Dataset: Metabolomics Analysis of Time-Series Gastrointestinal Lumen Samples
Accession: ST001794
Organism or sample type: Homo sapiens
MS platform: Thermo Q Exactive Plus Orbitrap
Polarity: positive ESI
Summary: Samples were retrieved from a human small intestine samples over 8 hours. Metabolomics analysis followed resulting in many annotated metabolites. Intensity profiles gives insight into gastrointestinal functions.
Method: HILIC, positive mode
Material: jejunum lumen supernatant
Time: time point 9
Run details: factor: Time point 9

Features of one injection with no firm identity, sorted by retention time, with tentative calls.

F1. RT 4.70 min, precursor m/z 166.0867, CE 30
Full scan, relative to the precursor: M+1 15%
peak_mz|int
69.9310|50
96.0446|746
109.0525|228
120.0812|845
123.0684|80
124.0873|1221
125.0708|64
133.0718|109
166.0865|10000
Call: Ion formula C9H12NO2+; adduct and structure open. Confidence 0.98.
Peak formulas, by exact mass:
96.0446 = C5H6NO+ (C4H6O lost)
109.0525 = C6H7NO+•
120.0812 = C8H10N+ (CH2O2 lost)
166.0865 = C9H12NO2+ (precursor)

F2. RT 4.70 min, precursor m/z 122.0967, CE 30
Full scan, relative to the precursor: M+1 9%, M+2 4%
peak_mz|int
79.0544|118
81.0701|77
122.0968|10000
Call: Ion formula C8H12N+; adduct and structure open. A better scan would help confirm this. Confidence 0.98.
Peak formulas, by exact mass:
79.0544 = C6H7+ (C2H5N lost)
81.0701 = C6H9+ (C2H3N lost)
122.0968 = C8H12N+ (precursor)

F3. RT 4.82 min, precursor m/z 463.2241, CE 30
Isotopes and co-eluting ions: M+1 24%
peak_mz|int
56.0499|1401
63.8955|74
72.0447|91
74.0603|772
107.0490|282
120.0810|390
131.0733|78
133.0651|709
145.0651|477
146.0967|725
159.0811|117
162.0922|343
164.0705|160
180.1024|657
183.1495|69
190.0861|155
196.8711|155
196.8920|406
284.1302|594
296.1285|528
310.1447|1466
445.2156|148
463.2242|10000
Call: Best ion formula, uncertain: C27H31N2O5+. Confidence 0.69.
Peak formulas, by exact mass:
56.0499 = C3H6N+
72.0447 = C3H6NO+
74.0603 = C3H8NO+
107.0490 = C7H7O+
120.0810 = C8H10N+
133.0651 = C9H9O+
145.0651 = C10H9O+
146.0967 = C10H12N+
159.0811 = C11H11O+
162.0922 = C10H12NO+
164.0705 = C9H10NO2+
180.1024 = C10H14NO2+
183.1495 = C10H19N2O+
190.0861 = C11H12NO2+
296.1285 = C18H18NO3+
310.1447 = C19H20NO3+
463.2242 = C27H31N2O5+ (precursor)

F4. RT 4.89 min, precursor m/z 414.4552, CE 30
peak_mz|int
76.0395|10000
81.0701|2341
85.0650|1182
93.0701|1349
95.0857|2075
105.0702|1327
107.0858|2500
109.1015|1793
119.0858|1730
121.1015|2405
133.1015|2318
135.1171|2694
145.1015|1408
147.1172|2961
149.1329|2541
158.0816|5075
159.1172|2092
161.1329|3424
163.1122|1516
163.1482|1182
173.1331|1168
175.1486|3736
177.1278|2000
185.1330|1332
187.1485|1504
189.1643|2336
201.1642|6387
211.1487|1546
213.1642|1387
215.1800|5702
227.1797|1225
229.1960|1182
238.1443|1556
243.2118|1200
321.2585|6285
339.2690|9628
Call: Low-mass fragments fit 173.1331 C13H17+, 163.1482 C12H19+, 163.1122 C11H15O+, 161.1329 C12H17+, 159.1172 C12H15+, 158.0816 C7H12NO3+, 149.1329 C11H17+, 147.1172 C11H15+, 145.1015 C11H13+, 135.1171 C10H15+, 133.1015 C10H13+, 121.1015 C9H13+, 119.0858 C9H11+, 109.1015 C8H13+, 107.0858 C8H11+, 105.0702 C8H9+, 95.0857 C7H11+, 93.0701 C7H9+, 85.0650 C5H9O+, 81.0701 C6H9+, 76.0395 C2H6NO2+. The spectrum may be mixed.

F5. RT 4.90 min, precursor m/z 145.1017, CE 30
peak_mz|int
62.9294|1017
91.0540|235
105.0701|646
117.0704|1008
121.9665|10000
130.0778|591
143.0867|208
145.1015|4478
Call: Ion formula C11H13+; adduct and structure open. A better scan would help confirm this. Some main peaks are unassigned, so the spectrum may be mixed. The spectrum may be mixed.

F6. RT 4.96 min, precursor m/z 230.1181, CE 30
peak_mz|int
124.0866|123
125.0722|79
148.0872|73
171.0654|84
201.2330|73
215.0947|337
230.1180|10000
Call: Best ion formula, uncertain: C14H16NO2+.

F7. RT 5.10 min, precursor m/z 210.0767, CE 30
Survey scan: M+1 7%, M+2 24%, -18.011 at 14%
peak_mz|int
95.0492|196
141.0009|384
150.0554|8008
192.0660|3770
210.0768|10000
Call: Best ion formula, uncertain: C10H12NO4+. Confidence 0.64.
Peak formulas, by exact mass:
150.0554 = C8H8NO2+ (C2H4O2 lost)
192.0660 = C10H10NO3+ (H2O lost)
210.0768 = C10H12NO4+ (precursor)

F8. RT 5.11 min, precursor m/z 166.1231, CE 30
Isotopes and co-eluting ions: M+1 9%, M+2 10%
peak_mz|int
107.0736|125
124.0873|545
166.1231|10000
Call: Best ion formula, uncertain: C10H16NO+. A better scan would help confirm this.

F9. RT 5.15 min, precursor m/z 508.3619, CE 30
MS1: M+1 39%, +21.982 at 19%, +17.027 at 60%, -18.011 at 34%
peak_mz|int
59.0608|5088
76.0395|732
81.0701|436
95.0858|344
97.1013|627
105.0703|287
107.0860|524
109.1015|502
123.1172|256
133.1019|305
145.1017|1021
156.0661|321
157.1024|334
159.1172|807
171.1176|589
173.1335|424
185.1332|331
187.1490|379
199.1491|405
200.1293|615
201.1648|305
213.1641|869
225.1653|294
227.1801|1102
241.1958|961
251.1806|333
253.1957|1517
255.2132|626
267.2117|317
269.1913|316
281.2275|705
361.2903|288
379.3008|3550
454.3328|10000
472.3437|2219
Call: Low-mass fragments fit 171.1176 C13H15+, 159.1172 C12H15+, 145.1017 C11H13+, 109.1015 C8H13+, 107.0860 C8H11+, 97.1013 C7H13+, 76.0395 C2H6NO2+, 59.0608 C2H7N2+.

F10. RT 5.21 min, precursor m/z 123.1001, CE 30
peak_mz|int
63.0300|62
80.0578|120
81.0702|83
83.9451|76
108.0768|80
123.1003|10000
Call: Ion formula C8H12N+; adduct and structure open. What was isolated is the M+1 isotope of that ion.

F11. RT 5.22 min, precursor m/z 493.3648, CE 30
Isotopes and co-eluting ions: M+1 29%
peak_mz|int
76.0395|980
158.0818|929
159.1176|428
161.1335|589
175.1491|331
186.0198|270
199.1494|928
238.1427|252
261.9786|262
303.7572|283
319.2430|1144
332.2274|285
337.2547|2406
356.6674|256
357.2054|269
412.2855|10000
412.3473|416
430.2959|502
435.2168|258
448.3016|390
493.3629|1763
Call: Low-mass fragments fit 158.0818 C7H12NO3+, 76.0395 C2H6NO2+.

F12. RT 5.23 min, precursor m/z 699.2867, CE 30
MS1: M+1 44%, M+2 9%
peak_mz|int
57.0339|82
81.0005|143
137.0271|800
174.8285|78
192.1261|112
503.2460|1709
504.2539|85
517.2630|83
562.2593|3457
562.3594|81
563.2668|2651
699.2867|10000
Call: Tentative formulas, best first: C38H43N4O7S+ (score 0.20, explains 82%).

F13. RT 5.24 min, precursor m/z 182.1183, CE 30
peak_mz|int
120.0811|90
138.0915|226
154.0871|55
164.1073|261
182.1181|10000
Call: Tentatively N-Phenyldiethanolamine, OCCN(CCO)c1ccccc1 (C10H15NO2, [M+H]+). Confidence 0.59.
Peak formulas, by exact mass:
120.0811 = C8H10N+ (C2H6O2 lost)
138.0915 = C8H12NO+ (C2H4O lost)
154.0871 = C8H12NO2+ (C2H4 lost)
164.1073 = C10H14NO+ (H2O lost)
182.1181 = C10H16NO2+ (precursor)
Structure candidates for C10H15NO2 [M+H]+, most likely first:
N-Phenyldiethanolamine, OCCN(CCO)c1ccccc1, p=0.59
none of these, p=0.41

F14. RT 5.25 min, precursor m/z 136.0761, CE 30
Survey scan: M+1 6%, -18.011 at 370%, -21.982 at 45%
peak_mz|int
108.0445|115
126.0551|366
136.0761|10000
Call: Best ion formula, uncertain: C8H10NO+. Possibly formed in the source.

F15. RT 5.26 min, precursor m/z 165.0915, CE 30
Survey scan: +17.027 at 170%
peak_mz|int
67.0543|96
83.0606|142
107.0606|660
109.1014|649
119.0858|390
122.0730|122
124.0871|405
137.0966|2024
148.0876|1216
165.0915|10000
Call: Tentatively Duroquinone, CC1=C(C)C(=O)C(C)=C(C)C1=O (C10H12O2, [M+H]+). Confidence 0.62.
Peak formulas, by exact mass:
67.0543 = C5H7+ (C5H6O2 lost)
109.1014 = C8H13+ (C2O2 lost)
119.0858 = C9H11+ (CH2O2 lost)
137.0966 = C9H13O+ (CO lost)
165.0915 = C10H13O2+ (precursor)
Structure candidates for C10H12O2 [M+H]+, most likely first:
Duroquinone, CC1=C(C)C(=O)C(C)=C(C)C1=O, p=0.62
CC1=C2CCC(C)C=C2OC1=O, p=0.04
none of these, p=0.34

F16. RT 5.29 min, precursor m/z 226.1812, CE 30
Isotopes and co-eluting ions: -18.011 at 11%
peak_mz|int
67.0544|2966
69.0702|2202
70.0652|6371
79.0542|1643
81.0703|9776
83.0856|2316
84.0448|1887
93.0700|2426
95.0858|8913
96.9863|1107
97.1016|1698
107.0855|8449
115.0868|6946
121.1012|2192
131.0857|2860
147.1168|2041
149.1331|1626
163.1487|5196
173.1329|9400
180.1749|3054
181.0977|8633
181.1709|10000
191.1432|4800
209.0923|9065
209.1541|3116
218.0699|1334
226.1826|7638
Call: Ion formula C13H24NO2+; adduct and structure open. Confidence 0.99.
Peak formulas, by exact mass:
67.0544 = C5H7+
69.0702 = C5H9+
70.0652 = C4H8N+
79.0542 = C6H7+
81.0703 = C6H9+
83.0856 = C6H11+
84.0448 = C4H6NO+
93.0700 = C7H9+
95.0858 = C7H11+
97.1016 = C7H13+
107.0855 = C8H11+
121.1012 = C9H13+
131.0857 = C10H11+ (C3H13NO2 lost)
147.1168 = C11H15+ (C2H9NO2 lost)
149.1331 = C11H17+ (C2H7NO2 lost)
163.1487 = C12H19+ (CH5NO2 lost)
173.1329 = C13H17+ (2 H2O + NH3 lost)
180.1749 = C12H22N+ (CH2O2 lost)
191.1432 = C13H19O+ (H2O + NH3 lost)
209.1541 = C13H21O2+ (NH3 lost)
226.1826 = C13H24NO2+ (precursor)
